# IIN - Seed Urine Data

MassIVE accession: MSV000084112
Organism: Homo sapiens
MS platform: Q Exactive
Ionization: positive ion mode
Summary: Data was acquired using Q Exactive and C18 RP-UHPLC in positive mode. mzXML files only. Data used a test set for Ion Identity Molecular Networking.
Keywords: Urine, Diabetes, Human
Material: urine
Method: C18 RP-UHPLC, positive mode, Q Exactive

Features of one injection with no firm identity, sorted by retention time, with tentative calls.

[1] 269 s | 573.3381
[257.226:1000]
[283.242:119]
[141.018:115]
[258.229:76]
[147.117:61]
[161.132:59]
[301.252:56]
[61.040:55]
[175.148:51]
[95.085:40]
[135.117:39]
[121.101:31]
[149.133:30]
Small ions: 161.132 C12H17+, 147.117 C11H15+. Candidate ion formulas, none certain: C28H49N2O10+ 0.42. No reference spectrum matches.

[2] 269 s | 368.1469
[102.055:1000] C4H8NO2+
[74.060:317] C3H8NO+
[56.050:200] C3H6N+
Likely CN(CCC(Oc1ccc(C(F)(F)F)cc1)c1ccccc1)CC(=O)O or a close isomer (C19H20F3NO3, [M+H]+). Likely class: Carboxylic acids and derivatives. Confidence 0.72.
Candidates for C19H20F3NO3 [M+H]+, with the chance of each: CN(CCC(Oc1ccc(C(F)(F)F)cc1)c1ccccc1)CC(=O)O, p=41%; CC(NCCC(Oc1ccc(C(F)(F)F)cc1)c1ccccc1)C(=O)O (in silico), p=7%; something else, p=52%

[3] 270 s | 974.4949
[251.128:1000] C14H19O4+
[209.117:765] C12H17O3+
[257.226:435] C19H29+
[269.138:400] C14H21O5+
[252.131:53]
[141.018:37]
[210.121:36]
Tentative composition C47H76NO20+. Confidence 0.51.

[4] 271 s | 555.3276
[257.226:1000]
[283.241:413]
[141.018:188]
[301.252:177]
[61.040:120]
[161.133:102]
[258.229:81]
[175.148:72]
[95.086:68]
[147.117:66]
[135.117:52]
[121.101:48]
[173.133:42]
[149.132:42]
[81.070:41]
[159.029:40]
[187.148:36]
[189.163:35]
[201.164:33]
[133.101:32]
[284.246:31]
Small ions: 161.133 C12H17+, 147.117 C11H15+, 135.117 C10H15+, 95.086 C7H11+. Candidate ion formulas, none certain: C28H47N2O9+ 0.47. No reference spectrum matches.

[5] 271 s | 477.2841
[283.242:1000] C21H31+
[95.086:370] C7H11+
[81.070:211] C6H9+
[147.117:206] C11H15+
[187.148:187] C14H19+
[249.185:184] C16H25O2+
[135.117:180] C10H15+
[189.164:172] C14H21+
[141.018:163] C6H5O4+
[119.085:154] C9H11+
[201.164:148] C15H21+
[265.179:146] C16H25O3+
[121.101:144] C9H13+
[173.133:142] C13H17+
[161.133:135] C12H17+
[133.101:134] C10H13+
[301.252:133] C21H33O+
[109.101:129] C8H13+
[175.148:119] C13H19+
[159.117:114] C12H15+
[247.169:110] C16H23O2+
[107.086:105] C8H11+
[149.133:102] C11H17+
[85.029:100] C4H5O2+
[93.070:100] C7H9+
[256.169:98]
[145.101:84] C11H13+
[267.194:78]
Tentative composition C27H41O7+. Confidence 0.72.

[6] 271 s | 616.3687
[85.028:1000] C4H5O2+
[422.326:660] C25H44NO4+
[440.338:423] C25H46NO5+
[81.070:298] C6H9+
[95.086:283] C7H11+
[60.081:214] C3H10N+
[67.055:196] C5H7+
[616.370:159] C31H54NO11+ precursor
[109.101:138] C8H13+
[123.117:108] C9H15+
[137.132:90] C10H17+
[144.102:76] C7H14NO2+
[423.330:71]
[135.117:58] C10H15+
[161.133:56] C12H17+
[141.019:48] C6H5O4+
[363.255:46] C22H35O4+
[441.341:43]
[147.117:42] C11H15+
[149.133:41] C11H17+
[121.101:37]
[133.102:37]
[93.070:35]
[447.348:35]
C31H54NO11+; most likely C31H53NO11 as [M+H]+. No structure assigned. Likely class: Fatty Acyls. Confidence 0.88.

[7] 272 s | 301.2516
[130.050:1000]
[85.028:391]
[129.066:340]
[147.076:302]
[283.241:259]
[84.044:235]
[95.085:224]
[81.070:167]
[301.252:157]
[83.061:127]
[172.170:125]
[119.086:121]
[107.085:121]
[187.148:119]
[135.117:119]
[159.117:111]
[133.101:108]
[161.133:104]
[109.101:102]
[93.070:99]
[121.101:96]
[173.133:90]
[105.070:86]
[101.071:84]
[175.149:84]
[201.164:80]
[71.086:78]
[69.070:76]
Tentative composition C21H33O+. This spectrum alone may not be enough to confirm it. Much of the strong signal is not assigned to this ion.

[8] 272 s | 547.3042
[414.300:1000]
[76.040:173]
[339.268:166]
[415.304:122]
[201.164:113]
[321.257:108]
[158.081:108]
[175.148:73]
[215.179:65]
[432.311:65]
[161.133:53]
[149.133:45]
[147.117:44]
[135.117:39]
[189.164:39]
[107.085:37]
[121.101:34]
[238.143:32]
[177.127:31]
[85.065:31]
Composition C26H47N2O8S+; not identified further.

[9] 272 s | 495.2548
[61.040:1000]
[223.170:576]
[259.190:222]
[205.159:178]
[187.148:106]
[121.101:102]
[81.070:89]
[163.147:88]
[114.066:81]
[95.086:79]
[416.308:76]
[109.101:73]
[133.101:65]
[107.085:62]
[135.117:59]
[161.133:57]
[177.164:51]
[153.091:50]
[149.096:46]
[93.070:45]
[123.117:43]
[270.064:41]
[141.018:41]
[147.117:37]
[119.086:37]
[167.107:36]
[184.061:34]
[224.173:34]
Small ions: 163.147 C12H19+, 161.133 C12H17+, 135.117 C10H15+, 133.101 C10H13+, 121.101 C9H13+, 114.066 C4H8N3O+, 109.101 C8H13+, 107.085 C8H11+, 95.086 C7H11+, 81.070 C6H9+. Candidate ion formulas, none certain: C21H39N2O11+ 0.44. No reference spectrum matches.

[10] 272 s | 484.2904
[255.211:1000] C19H27+
[273.221:534] C19H29O+
[141.018:242] C6H5O4+
[291.231:161] C19H31O2+
[215.180:120] C16H23+
[256.214:91]
[145.101:86] C11H13+
[199.148:85] C15H19+
[173.133:65] C13H17+
[159.117:62] C12H15+
[147.117:61] C11H15+
[431.243:51] C25H35O6+ loss of 2 H2O + NH3
[135.117:51] C10H15+
[274.224:46]
[161.133:39]
[81.070:35]
[133.101:31]
Likely Androsterone glucuronide, CC12CCC3C(CCC4CC(OC5OC(C(=O)O)C(O)C(O)C5O)CCC43C)C1CCC2=O or a close isomer (C25H38O8, [M+NH4]+). Likely class: Steroids and steroid derivatives. Confidence 0.75.
Candidates for C25H38O8 [M+NH4]+, with the chance of each: Androsterone glucuronide, CC12CCC3C(CCC4CC(OC5OC(C(=O)O)C(O)C(O)C5O)CCC43C)C1CCC2=O, p=75%; 5alpha-dihydrotestosterone 17-O-(beta-glucuronate), CC12CCC(=O)CC1CCC1C2CCC2(C)C(OC3OC(C(=O)O)C(O)C(O)C3O)CCC12, p=5%; something else, p=20%

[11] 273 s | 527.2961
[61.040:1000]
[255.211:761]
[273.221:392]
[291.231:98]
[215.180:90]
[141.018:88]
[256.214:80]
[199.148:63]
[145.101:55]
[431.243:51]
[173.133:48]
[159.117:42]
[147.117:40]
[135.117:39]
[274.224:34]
Candidate ion formulas, none certain: C26H43N2O9+ 0.51. If C26H43N2O9+: fragment formulas: 431.243 C25H35O6+, 291.231 C19H31O2+, 273.221 C19H29O+, 255.211 C19H27+, 215.180 C16H23+, 199.148 C15H19+, 173.133 C13H17+, 159.117 C12H15+, 145.101 C11H13+, 141.018 C6H5O4+. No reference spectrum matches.

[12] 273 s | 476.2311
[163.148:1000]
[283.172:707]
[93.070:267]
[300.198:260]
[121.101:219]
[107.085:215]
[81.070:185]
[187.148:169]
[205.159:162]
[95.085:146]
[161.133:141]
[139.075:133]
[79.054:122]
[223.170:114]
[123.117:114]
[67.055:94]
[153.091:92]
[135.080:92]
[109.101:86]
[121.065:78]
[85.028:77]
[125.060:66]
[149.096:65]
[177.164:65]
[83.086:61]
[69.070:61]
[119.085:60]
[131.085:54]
Precursor loses C6H8O6 to 300.198. Small ions: 163.148 C12H19+, 161.133 C12H17+, 149.096 C10H13O+, 135.080 C9H11O+, 131.085 C10H11+, 125.060 C7H9O2+, 123.117 C9H15+, 121.101 C9H13+, 121.065 C8H9O+, 119.085 C9H11+, 109.101 C8H13+, 107.085 C8H11+, 95.085 C7H11+, 93.070 C7H9+, 85.028 C4H5O2+, 83.086 C6H11+, 81.070 C6H9+, 79.054 C6H7+, 69.070 C5H9+, 67.055 C5H7+. Candidate ion formulas, none certain: C22H38NO8S+ 0.44. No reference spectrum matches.

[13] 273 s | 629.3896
[381.315:1000]
[399.326:590] C27H43O2+
[363.305:284]
[127.112:263] C8H15O+
[109.101:219] C8H13+
[253.195:162] C19H25+
[145.101:121] C11H13+
[417.336:104] C27H45O3+
[159.117:104] C12H15+
[382.319:102]
[295.241:99] C22H31+
[213.164:91] C16H21+
[227.180:87] C17H23+
[201.164:77] C15H21+
[107.086:73] C8H11+
[81.070:68] C6H9+
[255.211:68] C19H27+
[161.133:65] C12H17+
[141.018:65] C6H5O4+
[185.133:62] C14H17+
[400.330:62]
[147.117:60] C11H15+
[241.195:59] C18H25+
[173.132:58] C13H17+
[121.101:56] C9H13+
[95.086:56] C7H11+
[215.180:53] C16H23+
[199.148:53] C15H19+
C33H57O11+; most likely C33H56O11 as [M+H]+. No structure assigned. Likely class: Steroids and steroid derivatives. Confidence 0.93.

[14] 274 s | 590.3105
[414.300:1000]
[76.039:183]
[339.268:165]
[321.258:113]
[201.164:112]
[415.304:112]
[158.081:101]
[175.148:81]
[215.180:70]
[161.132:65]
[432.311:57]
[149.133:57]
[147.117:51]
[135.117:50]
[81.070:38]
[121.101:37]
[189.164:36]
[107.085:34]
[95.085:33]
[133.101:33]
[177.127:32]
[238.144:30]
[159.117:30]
Candidate ion formulas, none certain: C35H44NO7+ 0.54; C27H48N3O9S+ 0.26. If C35H44NO7+: peaks explained: 339.268 C24H35O+, 321.258 C24H33+, 215.180 C16H23+, 201.164 C15H21+, 175.148 C13H19+, 161.132 C12H17+, 158.081 C7H12NO3+, 149.133 C11H17+, 147.117 C11H15+, 135.117 C10H15+, 76.039 C2H6NO2+. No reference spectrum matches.

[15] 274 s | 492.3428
[414.300:1000] C26H40NO3+ loss of CH6N2O2
[76.040:247] C2H6NO2+
[339.268:185] C24H35O+
[161.133:134] C12H17+
[158.081:134] C7H12NO3+
[321.257:128] C24H33+
[95.085:121] C7H11+
[201.164:120] C15H21+
[81.070:114] C6H9+
[415.300:113]
[175.148:110] C13H19+
[119.085:103] C9H11+
[147.116:102] C11H15+
[121.101:99] C9H13+
[109.101:93] C8H13+
[114.066:92] C4H8N3O+
[149.133:92] C11H17+
[107.086:91] C8H11+
[61.040:88]
[135.116:84] C10H15+
[215.180:80] C16H23+
[133.101:76] C10H13+
[317.172:65]
[123.117:58] C9H15+
[62.060:50] C2H8NO+
[159.117:50] C12H15+
[163.112:50] C11H15O+
[105.070:48] C8H9+
C27H46N3O5+; most likely C27H45N3O5 as [M+H]+. No structure assigned. Confidence 0.83.
Candidates for C27H45N3O5 [M+H]+, with the chance of each: CC(CCC(=O)NCC(=O)O)C1CCC2C3C(O)CC4CC(NC(N)=O)CCC4(C)C3CCC12C (in silico), p=15%; something else, p=85%
